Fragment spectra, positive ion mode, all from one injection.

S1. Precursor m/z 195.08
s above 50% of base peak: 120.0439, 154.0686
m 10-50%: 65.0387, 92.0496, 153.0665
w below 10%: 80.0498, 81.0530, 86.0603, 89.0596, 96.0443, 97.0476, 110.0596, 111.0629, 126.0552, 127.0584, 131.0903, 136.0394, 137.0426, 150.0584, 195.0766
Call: Fragments with one fitting formula: 86.0603 C4H8NO+, 65.0387 C5H5+. No confident formula. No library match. tR 430 s.

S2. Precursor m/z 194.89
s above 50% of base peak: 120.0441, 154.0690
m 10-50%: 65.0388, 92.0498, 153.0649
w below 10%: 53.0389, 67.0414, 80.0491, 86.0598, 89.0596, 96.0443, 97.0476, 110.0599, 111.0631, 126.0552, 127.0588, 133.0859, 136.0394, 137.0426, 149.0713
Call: No confident formula. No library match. tR 430 s.

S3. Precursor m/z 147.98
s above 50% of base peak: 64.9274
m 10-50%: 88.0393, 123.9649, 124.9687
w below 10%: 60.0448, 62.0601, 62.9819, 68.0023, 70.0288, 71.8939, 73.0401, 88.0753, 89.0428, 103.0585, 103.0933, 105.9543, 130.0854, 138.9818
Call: Reads as inorganic or metal-containing ion. This scan alone may not settle the call. tR 430 s.

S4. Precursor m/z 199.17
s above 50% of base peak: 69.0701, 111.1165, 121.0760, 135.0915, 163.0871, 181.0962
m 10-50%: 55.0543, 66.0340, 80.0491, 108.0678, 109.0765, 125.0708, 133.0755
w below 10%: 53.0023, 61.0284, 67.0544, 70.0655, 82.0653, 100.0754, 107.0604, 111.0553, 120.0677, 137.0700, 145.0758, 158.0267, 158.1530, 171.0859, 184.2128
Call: Fragments with one fitting formula: 111.1165 C8H15+, 69.0701 C5H9+, 55.0543 C4H7+. No confident formula. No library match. tR 429 s.

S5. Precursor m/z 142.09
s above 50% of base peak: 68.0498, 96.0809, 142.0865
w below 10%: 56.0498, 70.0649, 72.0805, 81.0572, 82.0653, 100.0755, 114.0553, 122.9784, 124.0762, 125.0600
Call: No confident formula. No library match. tR 430 s.

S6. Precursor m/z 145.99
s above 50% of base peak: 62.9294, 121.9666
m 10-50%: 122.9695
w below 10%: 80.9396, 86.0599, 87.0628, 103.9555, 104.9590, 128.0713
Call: Reads as inorganic or metal-containing ion. tR 429 s.

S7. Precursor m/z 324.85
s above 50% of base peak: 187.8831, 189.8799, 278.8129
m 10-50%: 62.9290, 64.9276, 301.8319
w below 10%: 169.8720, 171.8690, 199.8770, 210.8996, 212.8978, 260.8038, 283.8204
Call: Reads as inorganic or metal-containing ion. tR 429 s.

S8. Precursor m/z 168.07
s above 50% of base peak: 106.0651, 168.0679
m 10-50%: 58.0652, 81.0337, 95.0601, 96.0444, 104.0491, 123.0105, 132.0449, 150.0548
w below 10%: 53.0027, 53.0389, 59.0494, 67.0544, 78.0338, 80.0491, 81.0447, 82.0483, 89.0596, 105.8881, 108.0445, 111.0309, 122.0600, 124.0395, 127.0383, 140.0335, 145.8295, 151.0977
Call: Fragments with one fitting formula: 106.0651 C7H8N+, 95.0601 C5H7N2+, 89.0596 C4H9O2+, 58.0652 C3H8N+. No confident formula. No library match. tR 429 s.

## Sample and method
Organism: Homo sapiens
Instrument: Q Exactive
Clinical group: resistant hypertension patients
Extract: chloroform/methanol/water (1:3:1)
Method: pHILIC, Q Exactive, positive mode MS/MS
Smoking: NonSmoker
Material: urine
Data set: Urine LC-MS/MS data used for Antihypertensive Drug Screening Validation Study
